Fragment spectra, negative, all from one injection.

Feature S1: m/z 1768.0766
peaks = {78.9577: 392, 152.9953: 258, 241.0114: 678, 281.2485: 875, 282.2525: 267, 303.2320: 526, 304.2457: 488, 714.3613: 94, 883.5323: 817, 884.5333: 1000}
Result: The ion is C94H161O26P2-. Likely class: Glycerophospholipids. Another ion of the same compound would help confirm this. Elutes at 4.0 min. Energy setting: 30.
Peak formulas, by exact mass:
303.2320 C20H31O2-
281.2485 C18H33O2-
241.0114 C6H10O8P-
152.9953 C3H6O5P-

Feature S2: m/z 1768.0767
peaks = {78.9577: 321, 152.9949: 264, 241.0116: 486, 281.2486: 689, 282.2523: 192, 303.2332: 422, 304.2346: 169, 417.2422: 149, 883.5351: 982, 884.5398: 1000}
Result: Ion formula probably C94H161O26P2-. Another ion of the same compound would help confirm this. Elutes at 4.0 min. Energy setting: 30.

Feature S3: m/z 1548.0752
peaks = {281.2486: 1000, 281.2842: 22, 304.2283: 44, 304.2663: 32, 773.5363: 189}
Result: Ion formula probably C84H157O20P2-. Elutes at 4.2 min. Energy setting: 30.
Peak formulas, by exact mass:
281.2486 C18H33O2-

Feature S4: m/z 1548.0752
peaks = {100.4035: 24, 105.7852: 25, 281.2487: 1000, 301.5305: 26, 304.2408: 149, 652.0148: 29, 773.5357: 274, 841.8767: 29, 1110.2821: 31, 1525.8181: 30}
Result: Ion formula probably C84H157O20P2-. Likely class: Glycerophospholipids. Another ion of the same compound would help confirm this. Elutes at 4.2 min. Energy setting: 30.
Peak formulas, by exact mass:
304.2408 C20H32O2-•
281.2487 C18H33O2-

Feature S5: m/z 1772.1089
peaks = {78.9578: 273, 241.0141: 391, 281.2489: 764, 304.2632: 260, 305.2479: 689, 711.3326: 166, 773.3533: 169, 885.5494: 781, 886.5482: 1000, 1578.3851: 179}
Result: The ion is C94H165O26P2-. Another ion of the same compound would help confirm this. Some main peaks are unassigned, so the spectrum may be mixed. Elutes at 4.3 min. Energy setting: 30.

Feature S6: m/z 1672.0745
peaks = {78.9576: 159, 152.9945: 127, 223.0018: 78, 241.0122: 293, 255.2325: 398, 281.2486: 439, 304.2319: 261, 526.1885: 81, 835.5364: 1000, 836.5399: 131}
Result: Ion formula probably C86H161O26P2-. Another ion of the same compound would help confirm this. Elutes at 4.4 min. Energy setting: 30.

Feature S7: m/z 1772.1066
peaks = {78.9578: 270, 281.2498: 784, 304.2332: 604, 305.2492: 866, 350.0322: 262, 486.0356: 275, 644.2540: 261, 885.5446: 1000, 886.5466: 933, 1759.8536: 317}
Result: Ion formula probably C94H165O26P2-. Another ion of the same compound would help confirm this. Elutes at 4.4 min. Energy setting: 30.

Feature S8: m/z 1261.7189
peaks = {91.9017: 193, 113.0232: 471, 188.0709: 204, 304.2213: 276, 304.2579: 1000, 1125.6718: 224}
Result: Ion formula probably C60H110ClN2O23-. Another ion of the same compound would help confirm this. Elutes at 4.4 min. Energy setting: 30.

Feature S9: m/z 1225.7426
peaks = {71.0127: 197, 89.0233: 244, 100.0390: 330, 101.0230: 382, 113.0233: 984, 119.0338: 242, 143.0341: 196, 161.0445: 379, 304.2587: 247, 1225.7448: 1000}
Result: The ion is C60H109N2O23-. Elutes at 4.4 min. Energy setting: 30.

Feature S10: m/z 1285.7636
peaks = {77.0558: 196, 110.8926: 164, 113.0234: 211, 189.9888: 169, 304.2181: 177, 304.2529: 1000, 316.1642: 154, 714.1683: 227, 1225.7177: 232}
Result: Ion formula probably C62H113N2O25-. Another ion of the same compound would help confirm this. Elutes at 4.4 min. Energy setting: 30.
Peak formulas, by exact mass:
1225.7177 C60H107NO24-•
316.1642 C14H24N2O6-•
304.2529 C19H32N2O-•
304.2181 C23H28-•
113.0234 C5H5O3-

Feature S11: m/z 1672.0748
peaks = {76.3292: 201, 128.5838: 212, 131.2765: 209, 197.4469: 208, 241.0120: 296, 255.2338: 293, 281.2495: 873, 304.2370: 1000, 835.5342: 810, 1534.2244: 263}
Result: The ion is C86H161O26P2-. Another ion of the same compound would help confirm this. Some main peaks are unassigned, so the spectrum may be mixed. Elutes at 4.4 min. Energy setting: 30.

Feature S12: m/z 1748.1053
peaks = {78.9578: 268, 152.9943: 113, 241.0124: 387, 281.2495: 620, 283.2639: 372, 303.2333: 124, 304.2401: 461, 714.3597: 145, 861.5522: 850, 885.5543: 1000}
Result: Ion formula probably C92H165O26P2-. Another ion of the same compound would help confirm this. Elutes at 4.4 min. Energy setting: 30.

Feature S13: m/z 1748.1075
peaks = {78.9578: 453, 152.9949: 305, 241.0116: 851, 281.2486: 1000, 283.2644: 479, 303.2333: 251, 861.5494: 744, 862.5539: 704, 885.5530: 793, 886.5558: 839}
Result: Ion formula probably C92H165O26P2-. Another ion of the same compound would help confirm this. Some main peaks are unassigned, so the spectrum may be mixed. Elutes at 4.4 min. Energy setting: 30.

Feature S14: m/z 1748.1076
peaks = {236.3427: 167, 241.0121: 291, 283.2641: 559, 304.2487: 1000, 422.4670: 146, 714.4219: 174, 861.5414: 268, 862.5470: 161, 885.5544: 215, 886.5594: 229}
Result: Ion formula probably C92H165O26P2-. Another ion of the same compound would help confirm this. Some main peaks are unassigned, so the spectrum may be mixed. Elutes at 4.5 min. Energy setting: 30.

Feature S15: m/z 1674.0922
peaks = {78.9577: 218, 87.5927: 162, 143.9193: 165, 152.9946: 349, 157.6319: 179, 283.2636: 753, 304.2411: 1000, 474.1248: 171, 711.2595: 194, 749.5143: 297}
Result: Probably PS 40:5, C46H80NO10P, as [2M-H]-. Another ion of the same compound would help confirm this. Elutes at 4.5 min. Energy setting: 30.
Peak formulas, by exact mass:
283.2636 C18H35O2-

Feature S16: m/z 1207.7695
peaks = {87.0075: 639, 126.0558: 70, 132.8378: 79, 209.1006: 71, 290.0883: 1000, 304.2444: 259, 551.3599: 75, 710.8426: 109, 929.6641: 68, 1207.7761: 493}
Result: Tentatively GM3 d20:1/18:0, CCCCCCCCCCCCCCCC=CC(O)C(COC1OC(CO)C(OC2OC(CO)C(O)C(OC3(C(=O)O)CC(O)C(NC(C)=O)C(C(O)C(O)CO)O3)C2O)C(O)C1O)NC(=O)CCCCCCCCCCCCCCCCC or a related isomer (C61H112N2O21, [M-H]-). Elutes at 4.7 min. Energy setting: 30.

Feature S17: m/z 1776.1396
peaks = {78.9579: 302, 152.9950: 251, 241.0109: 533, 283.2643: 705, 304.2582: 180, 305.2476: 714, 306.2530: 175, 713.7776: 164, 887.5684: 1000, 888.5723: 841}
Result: Ion formula probably C94H169O26P2-. Elutes at 4.8 min. Energy setting: 30.

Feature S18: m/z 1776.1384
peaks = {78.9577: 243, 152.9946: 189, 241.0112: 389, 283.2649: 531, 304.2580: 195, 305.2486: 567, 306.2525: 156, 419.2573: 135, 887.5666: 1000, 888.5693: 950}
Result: Ion formula probably C94H169O26P2-. Some main peaks are unassigned, so the spectrum may be mixed. Elutes at 4.8 min. Energy setting: 30.

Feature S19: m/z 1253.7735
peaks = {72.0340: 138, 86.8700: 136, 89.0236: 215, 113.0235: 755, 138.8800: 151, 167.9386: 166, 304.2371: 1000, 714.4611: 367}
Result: Ion C62H113N2O23-, likely [M-H]- of C62H114N2O23; structure open. Elutes at 5.0 min. Energy setting: 30.
Peak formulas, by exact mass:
113.0235 C5H5O3-
89.0236 C3H5O3-
Structure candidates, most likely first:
GA1 d18:1/18:0, CCCCCCCCCCCCCC=CC(O)C(COC1OC(CO)C(OC2OC(CO)C(OC3OC(CO)C(O)C(OC4OC(CO)C(O)C(O)C4O)C3NC(C)=O)C(O)C2O)C(O)C1O)NC(=O)CCCCCCCCCCCCCCCCC as [M-H]-: 0.22
Gb4Cer d18:1/18:0, CCCCCCCCCCCCCC=CC(O)C(COC1OC(CO)C(OC2OC(CO)C(OC3OC(CO)C(O)C(OC4OC(CO)C(O)C(O)C4NC(C)=O)C3O)C(O)C2O)C(O)C1O)NC(=O)CCCCCCCCCCCCCCCCC as [M-H]-: 0.05
GM3 d18:1/20:0, CCCCCCCCCCCCCC=CC(O)C(COC1OC(CO)C(OC2OC(CO)C(O)C(OC3(C(=O)O)CC(O)C(NC(C)=O)C(C(O)C(O)CO)O3)C2O)C(O)C1O)NC(=O)CCCCCCCCCCCCCCCCCCC as [M+HCOO]-: 0.04
Gb4Cer d18:0/18:1, CCCCCCCCCCCC=CCCCCC(=O)NC(COC1OC(CO)C(OC2OC(CO)C(OC3OC(CO)C(O)C(OC4OC(CO)C(O)C(O)C4NC(C)=O)C3O)C(O)C2O)C(O)C1O)C(O)CCCCCCCCCCCCCCC as [M-H]-: 0.04
GA1 d20:1/16:0, CCCCCCCCCCCCCCCC=CC(O)C(COC1OC(CO)C(OC2OC(CO)C(OC3OC(CO)C(O)C(OC4OC(CO)C(O)C(O)C4O)C3NC(C)=O)C(O)C2O)C(O)C1O)NC(=O)CCCCCCCCCCCCCCC as [M-H]-: 0.04
other: 0.61

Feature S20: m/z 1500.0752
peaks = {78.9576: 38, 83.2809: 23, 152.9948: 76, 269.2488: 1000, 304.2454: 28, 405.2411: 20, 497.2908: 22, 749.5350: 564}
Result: The ion is C80H157O20P2-. Likely class: Glycerophospholipids. Another ion of the same compound would help confirm this. Elutes at 5.0 min. Energy setting: 30.
Peak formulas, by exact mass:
269.2488 C17H33O2-
152.9948 C3H6O5P-

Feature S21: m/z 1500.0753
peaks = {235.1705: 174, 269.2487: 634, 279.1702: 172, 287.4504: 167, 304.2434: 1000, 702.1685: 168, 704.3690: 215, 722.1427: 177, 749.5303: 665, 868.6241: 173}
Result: The ion is C80H157O20P2-. Another ion of the same compound would help confirm this. Some main peaks are unassigned, so the spectrum may be mixed. Elutes at 5.0 min. Energy setting: 30.

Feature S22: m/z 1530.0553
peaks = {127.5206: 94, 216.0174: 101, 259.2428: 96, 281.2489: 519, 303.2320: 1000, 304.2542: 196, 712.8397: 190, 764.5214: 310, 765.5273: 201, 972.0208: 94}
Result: Lipid PE 38:5 (C43H76NO8P, [2M-H]-); chains and positions are not fixed. Another ion of the same compound would help confirm this. Elutes at 5.0 min. Energy setting: 30.
Peak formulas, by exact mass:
303.2320 C20H31O2-
281.2489 C18H33O2-
259.2428 C19H31-

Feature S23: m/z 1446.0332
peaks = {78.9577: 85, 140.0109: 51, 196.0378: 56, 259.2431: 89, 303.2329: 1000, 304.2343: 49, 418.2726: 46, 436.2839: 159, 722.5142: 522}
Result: Ion formula probably C82H147N2O14P2-. Likely class: Glycerophospholipids. Another ion of the same compound would help confirm this. Elutes at 5.2 min. Energy setting: 30.
Peak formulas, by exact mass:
418.2726 C21H41NO5P-
303.2329 C20H31O2-
259.2431 C19H31-
196.0378 C5H11NO5P-
140.0109 C2H7NO4P-

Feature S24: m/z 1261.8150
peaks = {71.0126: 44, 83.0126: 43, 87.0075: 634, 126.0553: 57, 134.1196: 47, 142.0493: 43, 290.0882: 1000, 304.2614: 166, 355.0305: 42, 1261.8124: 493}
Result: Ion C65H117N2O21-, likely [M-H]- of C65H118N2O21; structure open. Likely class: Sphingolipids. Elutes at 5.2 min. Energy setting: 30.
Peak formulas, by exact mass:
1261.8124 C65H117N2O21- precursor
355.0305 C14H11O11-
290.0882 C11H16NO8-
126.0553 C6H8NO2-
Structure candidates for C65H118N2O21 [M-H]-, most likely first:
GM3 d18:1/24:1, CCCCCCCCC=CCCCCCCCCCCCCCC(=O)NC(COC1OC(CO)C(OC2OC(CO)C(O)C(OC3(C(=O)O)CC(O)C(NC(C)=O)C(C(O)C(O)CO)O3)C2O)C(O)C1O)C(O)C=CCCCCCCCCCCCCC: 0.18
GM3 d20:1/22:1, CCCCCCCCC=CCCCCCCCCCCCC(=O)NC(COC1OC(CO)C(OC2OC(CO)C(O)C(OC3(C(=O)O)CC(O)C(NC(C)=O)C(C(O)C(O)CO)O3)C2O)C(O)C1O)C(O)C=CCCCCCCCCCCCCCCC: 0.12
CCCCCCC=CCCCCCCCCCC(=O)NC(COC1OC(CO)C(OC2OC(CO)C(O)C(OC3(C(=O)O)CC(O)C(NC(C)=O)C(C(O)C(O)CO)O3)C2O)C(O)C1O)C(O)C=CCCCCCCCCCCCCCCCCCCC: 0.04
other: 0.66

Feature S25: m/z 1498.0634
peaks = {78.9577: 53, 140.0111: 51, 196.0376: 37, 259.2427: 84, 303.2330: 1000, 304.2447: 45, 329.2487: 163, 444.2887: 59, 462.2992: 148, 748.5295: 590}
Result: Ion formula probably C86H151N2O14P2-. Another ion of the same compound would help confirm this. Elutes at 5.3 min. Energy setting: 30.
Peak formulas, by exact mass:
303.2330 C20H31O2-
259.2427 C19H31-
140.0111 C2H7NO4P-

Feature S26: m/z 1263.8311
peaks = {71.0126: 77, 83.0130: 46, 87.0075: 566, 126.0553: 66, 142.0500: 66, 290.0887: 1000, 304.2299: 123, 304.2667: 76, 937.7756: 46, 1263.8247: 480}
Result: Ion C65H119N2O21-, likely [M-H]- of C65H120N2O21; structure open. Likely class: Sphingolipids. Elutes at 5.8 min. Energy setting: 30.
Peak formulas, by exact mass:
1263.8247 C65H119N2O21- precursor
290.0887 C11H16NO8-
142.0500 C6H8NO3-
126.0553 C6H8NO2-
83.0130 C4H3O2-
Structure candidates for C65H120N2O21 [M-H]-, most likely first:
GM3 d18:1/24:0, CCCCCCCCCCCCCC=CC(O)C(COC1OC(CO)C(OC2OC(CO)C(O)C(OC3(C(=O)O)CC(O)C(NC(C)=O)C(C(O)C(O)CO)O3)C2O)C(O)C1O)NC(=O)CCCCCCCCCCCCCCCCCCCCCCC: 0.28
GM3 d20:1/22:0, CCCCCCCCCCCCCCCC=CC(O)C(COC1OC(CO)C(OC2OC(CO)C(O)C(OC3(C(=O)O)CC(O)C(NC(C)=O)C(C(O)C(O)CO)O3)C2O)C(O)C1O)NC(=O)CCCCCCCCCCCCCCCCCCCCC: 0.10
other: 0.62

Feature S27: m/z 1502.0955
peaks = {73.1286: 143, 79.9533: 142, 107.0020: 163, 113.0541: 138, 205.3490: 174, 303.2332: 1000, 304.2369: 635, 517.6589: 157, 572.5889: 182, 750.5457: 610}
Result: The ion is C86H155N2O14P2-. Likely class: Glycerophospholipids. Another ion of the same compound would help confirm this. Elutes at 5.8 min. Energy setting: 30.
Peak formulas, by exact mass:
303.2332 C20H31O2-

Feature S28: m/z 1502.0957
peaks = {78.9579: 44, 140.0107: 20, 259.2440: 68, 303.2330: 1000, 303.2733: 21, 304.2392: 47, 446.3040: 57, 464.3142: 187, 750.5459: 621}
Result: The ion is C86H155N2O14P2-. Likely class: Glycerophospholipids. Another ion of the same compound would help confirm this. Elutes at 5.9 min. Energy setting: 30.
Peak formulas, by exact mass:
464.3142 C23H47NO6P-
446.3040 C23H45NO5P-
303.2330 C20H31O2-
259.2440 C19H31-

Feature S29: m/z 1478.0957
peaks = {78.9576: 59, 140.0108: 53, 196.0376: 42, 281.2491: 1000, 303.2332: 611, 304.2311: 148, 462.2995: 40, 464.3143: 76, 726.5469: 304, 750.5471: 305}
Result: Ion formula probably C84H155N2O14P2-. Elutes at 5.9 min. Energy setting: 30.
Peak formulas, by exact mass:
464.3143 C23H47NO6P-
303.2332 C20H31O2-
281.2491 C18H33O2-
196.0376 C5H11NO5P-

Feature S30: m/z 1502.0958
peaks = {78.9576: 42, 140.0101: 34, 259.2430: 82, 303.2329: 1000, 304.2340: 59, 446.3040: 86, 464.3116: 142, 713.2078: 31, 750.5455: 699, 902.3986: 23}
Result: The ion is C86H155N2O14P2-. Likely class: Glycerophospholipids. Another ion of the same compound would help confirm this. Elutes at 5.9 min. Energy setting: 30.
Peak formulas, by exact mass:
446.3040 C23H45NO5P-
303.2329 C20H31O2-
259.2430 C19H31-

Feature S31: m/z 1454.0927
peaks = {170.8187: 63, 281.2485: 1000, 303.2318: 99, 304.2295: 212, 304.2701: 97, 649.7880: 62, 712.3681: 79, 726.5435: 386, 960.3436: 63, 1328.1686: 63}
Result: Ion formula probably C82H155N2O14P2-. Likely class: Glycerophospholipids. Another ion of the same compound would help confirm this. Elutes at 5.9 min. Energy setting: 30.
Peak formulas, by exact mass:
304.2295 C19H30NO2-
303.2318 C20H31O2-
281.2485 C18H33O2-

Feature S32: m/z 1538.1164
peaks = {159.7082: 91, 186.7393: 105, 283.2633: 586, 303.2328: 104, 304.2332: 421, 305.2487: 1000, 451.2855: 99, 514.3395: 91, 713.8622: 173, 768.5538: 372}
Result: The ion is C86H159N2O16P2-. Likely class: Glycerophospholipids. Another ion of the same compound would help confirm this. Elutes at 6.0 min. Energy setting: 30.
Peak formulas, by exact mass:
305.2487 C20H33O2-
303.2328 C20H31O2-
283.2633 C18H35O2-

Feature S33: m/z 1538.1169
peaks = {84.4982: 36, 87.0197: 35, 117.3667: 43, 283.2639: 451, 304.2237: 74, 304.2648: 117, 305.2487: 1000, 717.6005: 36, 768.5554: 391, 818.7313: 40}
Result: The ion is C86H159N2O16P2-. Likely class: Glycerophospholipids. Another ion of the same compound would help confirm this. Elutes at 6.1 min. Energy setting: 30.
Peak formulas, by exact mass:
305.2487 C20H33O2-
304.2648 C20H34NO-
283.2639 C18H35O2-

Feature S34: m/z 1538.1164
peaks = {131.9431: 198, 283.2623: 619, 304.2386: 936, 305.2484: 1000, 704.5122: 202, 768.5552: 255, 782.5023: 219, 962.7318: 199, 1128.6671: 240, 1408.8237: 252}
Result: Ion formula probably C86H159N2O16P2-. Another ion of the same compound would help confirm this. Elutes at 6.1 min. Energy setting: 30.

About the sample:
Source: Homo sapiens
Acquired on: Thermo Q Exactive HF hybrid Orbitrap
Preparation in this study: Cells extracted with methanol/MTBE; reversed-phase CSH C18 UHPLC with Q Exactive HF Orbitrap, positive and negative ESI; MS-DIAL processing.
Sample metadata: mass range: highmz; genotype: HADHA mutant; treatment: fatty acid supplementation; method: reversed phase C18, negative mode; material: iPSC-derived cardiomyocytes; time: 6 days
Project: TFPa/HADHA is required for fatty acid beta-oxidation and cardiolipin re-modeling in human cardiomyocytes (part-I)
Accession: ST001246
